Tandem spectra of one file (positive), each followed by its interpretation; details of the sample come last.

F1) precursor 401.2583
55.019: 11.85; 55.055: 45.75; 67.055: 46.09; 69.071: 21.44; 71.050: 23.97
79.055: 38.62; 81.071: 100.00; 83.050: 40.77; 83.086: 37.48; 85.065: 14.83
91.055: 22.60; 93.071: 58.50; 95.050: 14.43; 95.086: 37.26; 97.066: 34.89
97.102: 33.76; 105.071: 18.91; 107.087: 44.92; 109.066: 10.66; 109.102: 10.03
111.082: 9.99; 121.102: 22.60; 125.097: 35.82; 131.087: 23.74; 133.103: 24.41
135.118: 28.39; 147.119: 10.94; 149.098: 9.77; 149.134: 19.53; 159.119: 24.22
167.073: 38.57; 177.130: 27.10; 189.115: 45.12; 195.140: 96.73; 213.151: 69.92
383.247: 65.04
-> Precursor loses H2O to 383.247. Small ions: 121.102 C9H13+, 111.082 C7H11O+, 109.102 C8H13+, 109.066 C7H9O+, 107.087 C8H11+, 97.066 C6H9O+, 95.086 C7H11+, 95.050 C6H7O+, 91.055 C7H7+, 85.065 C5H9O+, 83.086 C6H11+, 83.050 C5H7O+, 81.071 C6H9+, 79.055 C6H7+, 71.050 C4H7O+, 69.071 C5H9+, 67.055 C5H7+, 55.055 C4H7+, 55.019 C3H3O+. No confident formula. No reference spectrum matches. RT 5.4 min.

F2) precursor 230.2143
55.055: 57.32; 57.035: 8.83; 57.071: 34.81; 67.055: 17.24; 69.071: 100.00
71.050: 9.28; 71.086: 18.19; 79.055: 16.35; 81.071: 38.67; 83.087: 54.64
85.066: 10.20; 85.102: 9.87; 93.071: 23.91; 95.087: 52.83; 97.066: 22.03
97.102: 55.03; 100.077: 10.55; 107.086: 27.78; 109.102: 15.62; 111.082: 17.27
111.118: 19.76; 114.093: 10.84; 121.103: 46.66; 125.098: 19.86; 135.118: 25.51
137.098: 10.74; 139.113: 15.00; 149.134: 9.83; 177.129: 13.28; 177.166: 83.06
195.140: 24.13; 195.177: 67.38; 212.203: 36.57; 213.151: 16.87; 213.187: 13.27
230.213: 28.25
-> Precursor loses NH3 to 213.187, H2O to 212.203, H2O + NH3 to 195.177. Small ions: 100.077 C5H10NO+, 97.102 C7H13+, 85.102 C6H13+, 85.066 C5H9O+, 83.087 C6H11+, 69.071 C5H9+, 57.071 C4H9+, 57.035 C3H5O+, 55.055 C4H7+. No confident formula. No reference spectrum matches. RT 5.7 min.

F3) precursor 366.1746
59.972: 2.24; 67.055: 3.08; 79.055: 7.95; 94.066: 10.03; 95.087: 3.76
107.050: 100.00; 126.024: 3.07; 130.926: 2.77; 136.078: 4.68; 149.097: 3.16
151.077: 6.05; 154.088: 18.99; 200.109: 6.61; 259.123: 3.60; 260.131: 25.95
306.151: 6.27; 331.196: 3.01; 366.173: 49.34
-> Small ions: 94.066 C6H8N+, 79.055 C6H7+. No confident formula. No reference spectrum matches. RT 6.0 min.

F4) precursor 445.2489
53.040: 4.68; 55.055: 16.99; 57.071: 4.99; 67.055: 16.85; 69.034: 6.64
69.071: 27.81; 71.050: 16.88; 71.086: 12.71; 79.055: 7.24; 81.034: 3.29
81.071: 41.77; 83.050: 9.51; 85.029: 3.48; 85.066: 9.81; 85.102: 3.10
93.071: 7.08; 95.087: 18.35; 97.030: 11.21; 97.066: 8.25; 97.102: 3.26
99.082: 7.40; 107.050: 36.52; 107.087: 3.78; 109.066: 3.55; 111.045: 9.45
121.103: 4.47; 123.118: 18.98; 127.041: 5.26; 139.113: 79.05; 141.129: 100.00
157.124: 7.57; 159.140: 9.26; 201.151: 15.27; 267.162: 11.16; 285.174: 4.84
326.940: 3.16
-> Small ions: 97.066 C6H9O+, 97.030 C5H5O2+, 95.087 C7H11+, 93.071 C7H9+, 85.066 C5H9O+, 83.050 C5H7O+, 81.071 C6H9+, 79.055 C6H7+, 71.086 C5H11+, 71.050 C4H7O+, 69.071 C5H9+, 69.034 C4H5O+, 67.055 C5H7+, 55.055 C4H7+. No confident formula. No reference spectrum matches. RT 5.2 min.

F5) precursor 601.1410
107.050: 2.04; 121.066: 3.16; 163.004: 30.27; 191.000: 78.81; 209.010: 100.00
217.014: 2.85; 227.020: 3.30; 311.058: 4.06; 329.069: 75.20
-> No confident formula. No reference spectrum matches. RT 5.5 min.

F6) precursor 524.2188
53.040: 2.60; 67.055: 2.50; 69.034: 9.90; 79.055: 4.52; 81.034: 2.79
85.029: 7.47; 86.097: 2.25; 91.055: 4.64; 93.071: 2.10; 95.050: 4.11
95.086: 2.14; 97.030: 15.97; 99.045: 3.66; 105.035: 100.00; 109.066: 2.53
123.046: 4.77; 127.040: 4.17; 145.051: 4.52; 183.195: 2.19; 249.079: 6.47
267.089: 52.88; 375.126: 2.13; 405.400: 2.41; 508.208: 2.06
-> Small ions: 97.030 C5H5O2+, 85.029 C4H5O2+, 69.034 C4H5O+. No confident formula. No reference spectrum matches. RT 4.9 min.

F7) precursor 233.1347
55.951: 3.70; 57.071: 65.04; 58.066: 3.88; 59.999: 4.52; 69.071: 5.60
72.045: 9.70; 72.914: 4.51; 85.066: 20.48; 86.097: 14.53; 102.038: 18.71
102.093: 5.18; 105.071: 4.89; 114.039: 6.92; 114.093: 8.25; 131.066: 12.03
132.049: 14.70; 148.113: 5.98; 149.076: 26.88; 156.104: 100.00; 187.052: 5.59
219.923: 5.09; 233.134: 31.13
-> Small ions: 69.071 C5H9+, 57.071 C4H9+. No confident formula. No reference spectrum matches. RT 5.2 min.

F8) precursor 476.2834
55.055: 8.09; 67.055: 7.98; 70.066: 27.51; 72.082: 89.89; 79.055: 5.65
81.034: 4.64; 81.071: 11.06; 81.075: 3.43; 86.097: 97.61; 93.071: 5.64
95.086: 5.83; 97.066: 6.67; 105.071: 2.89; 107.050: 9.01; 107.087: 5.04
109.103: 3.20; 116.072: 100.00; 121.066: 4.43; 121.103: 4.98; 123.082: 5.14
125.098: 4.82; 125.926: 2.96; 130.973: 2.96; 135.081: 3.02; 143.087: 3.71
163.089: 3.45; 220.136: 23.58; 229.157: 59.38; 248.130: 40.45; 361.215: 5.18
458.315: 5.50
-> Small ions: 107.050 C7H7O+, 97.066 C6H9O+, 95.086 C7H11+, 93.071 C7H9+, 86.097 C5H12N+, 81.071 C6H9+, 79.055 C6H7+, 72.082 C4H10N+, 70.066 C4H8N+, 67.055 C5H7+, 55.055 C4H7+. No confident formula. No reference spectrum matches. RT 5.3 min.

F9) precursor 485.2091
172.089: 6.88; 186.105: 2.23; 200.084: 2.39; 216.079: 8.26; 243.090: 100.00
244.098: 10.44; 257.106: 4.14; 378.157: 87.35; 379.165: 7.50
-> Formula candidates: C19H38N2O8PS+ (score 0.09, explains 100%). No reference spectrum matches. RT 5.0 min.

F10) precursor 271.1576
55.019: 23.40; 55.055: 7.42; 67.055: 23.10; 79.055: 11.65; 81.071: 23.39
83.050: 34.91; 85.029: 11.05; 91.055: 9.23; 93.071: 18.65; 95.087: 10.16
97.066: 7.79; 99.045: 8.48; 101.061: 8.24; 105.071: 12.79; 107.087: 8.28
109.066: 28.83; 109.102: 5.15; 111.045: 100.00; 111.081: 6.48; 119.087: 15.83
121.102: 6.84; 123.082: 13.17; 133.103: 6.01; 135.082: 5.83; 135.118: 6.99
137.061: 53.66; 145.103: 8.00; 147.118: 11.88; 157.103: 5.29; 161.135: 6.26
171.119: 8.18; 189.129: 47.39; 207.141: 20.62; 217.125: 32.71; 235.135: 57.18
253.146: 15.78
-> Precursor loses H2O to 253.146, 2 H2O to 235.135, 3 H2O to 217.125, CH2O2 + H2O to 207.141. Small ions: 121.102 C9H13+, 111.081 C7H11O+, 109.102 C8H13+, 109.066 C7H9O+, 105.071 C8H9+, 97.066 C6H9O+, 95.087 C7H11+, 93.071 C7H9+, 91.055 C7H7+, 83.050 C5H7O+, 81.071 C6H9+, 79.055 C6H7+, 67.055 C5H7+, 55.055 C4H7+, 55.019 C3H3O+. No confident formula. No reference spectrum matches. RT 5.4 min.

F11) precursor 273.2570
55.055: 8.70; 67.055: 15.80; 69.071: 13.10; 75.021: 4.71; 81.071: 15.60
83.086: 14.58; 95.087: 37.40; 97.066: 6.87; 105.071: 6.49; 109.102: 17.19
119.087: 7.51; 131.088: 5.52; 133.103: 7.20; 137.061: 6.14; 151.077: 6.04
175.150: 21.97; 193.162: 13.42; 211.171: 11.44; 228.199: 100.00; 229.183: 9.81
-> Precursor loses C2H7N to 228.199. Small ions: 109.102 C8H13+, 83.086 C6H11+, 81.071 C6H9+, 69.071 C5H9+, 67.055 C5H7+, 55.055 C4H7+. No confident formula. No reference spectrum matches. RT 6.0 min.

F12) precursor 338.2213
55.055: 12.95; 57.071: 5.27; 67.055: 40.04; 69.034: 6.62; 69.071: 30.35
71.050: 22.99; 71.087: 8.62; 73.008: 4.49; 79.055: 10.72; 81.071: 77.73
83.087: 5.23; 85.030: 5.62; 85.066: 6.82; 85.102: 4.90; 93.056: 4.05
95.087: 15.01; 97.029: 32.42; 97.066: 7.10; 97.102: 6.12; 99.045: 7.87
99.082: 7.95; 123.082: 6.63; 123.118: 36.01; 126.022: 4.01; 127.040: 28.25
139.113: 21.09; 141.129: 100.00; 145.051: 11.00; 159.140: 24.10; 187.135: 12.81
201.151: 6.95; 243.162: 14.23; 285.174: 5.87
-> Small ions: 99.045 C5H7O2+, 97.029 C5H5O2+, 95.087 C7H11+, 85.066 C5H9O+, 83.087 C6H11+, 81.071 C6H9+, 79.055 C6H7+, 71.087 C5H11+, 71.050 C4H7O+, 69.071 C5H9+, 69.034 C4H5O+, 67.055 C5H7+, 57.071 C4H9+, 55.055 C4H7+. No confident formula. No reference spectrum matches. RT 4.8 min.

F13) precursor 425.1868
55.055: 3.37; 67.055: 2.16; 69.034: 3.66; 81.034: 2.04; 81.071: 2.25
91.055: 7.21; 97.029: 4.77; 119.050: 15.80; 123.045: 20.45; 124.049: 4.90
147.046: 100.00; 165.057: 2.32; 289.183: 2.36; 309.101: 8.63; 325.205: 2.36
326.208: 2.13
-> Small ions: 91.055 C7H7+. Formula candidates: C24H26FN2O4+ (score 0.09, explains 94%). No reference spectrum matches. RT 4.6 min.

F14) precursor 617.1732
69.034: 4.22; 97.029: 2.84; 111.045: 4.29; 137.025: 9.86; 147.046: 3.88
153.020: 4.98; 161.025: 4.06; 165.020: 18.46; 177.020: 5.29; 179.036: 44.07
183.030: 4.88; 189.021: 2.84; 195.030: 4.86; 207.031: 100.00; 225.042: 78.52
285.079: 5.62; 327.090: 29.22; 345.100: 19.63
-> Reads as siloxane background ion. RT 5.4 min.

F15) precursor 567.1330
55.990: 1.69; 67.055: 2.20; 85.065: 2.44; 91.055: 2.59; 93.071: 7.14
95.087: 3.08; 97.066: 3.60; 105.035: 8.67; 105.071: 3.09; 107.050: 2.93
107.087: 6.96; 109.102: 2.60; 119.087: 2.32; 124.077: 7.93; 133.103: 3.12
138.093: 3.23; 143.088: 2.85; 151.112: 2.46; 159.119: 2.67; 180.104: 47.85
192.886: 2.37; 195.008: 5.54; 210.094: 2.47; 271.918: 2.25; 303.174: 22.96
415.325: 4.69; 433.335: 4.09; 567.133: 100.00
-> Small ions: 151.112 C10H15O+, 109.102 C8H13+, 107.087 C8H11+, 107.050 C7H7O+, 105.071 C8H9+, 97.066 C6H9O+, 95.087 C7H11+, 93.071 C7H9+, 91.055 C7H7+, 85.065 C5H9O+. No confident formula. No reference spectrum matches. RT 5.5 min.

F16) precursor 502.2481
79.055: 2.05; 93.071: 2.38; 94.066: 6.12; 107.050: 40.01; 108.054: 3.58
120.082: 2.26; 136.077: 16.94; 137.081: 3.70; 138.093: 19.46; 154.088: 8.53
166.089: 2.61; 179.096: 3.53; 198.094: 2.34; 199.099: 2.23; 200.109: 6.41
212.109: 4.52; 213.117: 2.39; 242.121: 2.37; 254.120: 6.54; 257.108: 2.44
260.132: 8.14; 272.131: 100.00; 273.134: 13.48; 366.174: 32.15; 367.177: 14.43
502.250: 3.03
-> Small ions: 107.050 C7H7O+, 94.066 C6H8N+. No confident formula. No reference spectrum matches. RT 4.8 min.

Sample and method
Species: Mus musculus
MS platform: Q Exactive
Study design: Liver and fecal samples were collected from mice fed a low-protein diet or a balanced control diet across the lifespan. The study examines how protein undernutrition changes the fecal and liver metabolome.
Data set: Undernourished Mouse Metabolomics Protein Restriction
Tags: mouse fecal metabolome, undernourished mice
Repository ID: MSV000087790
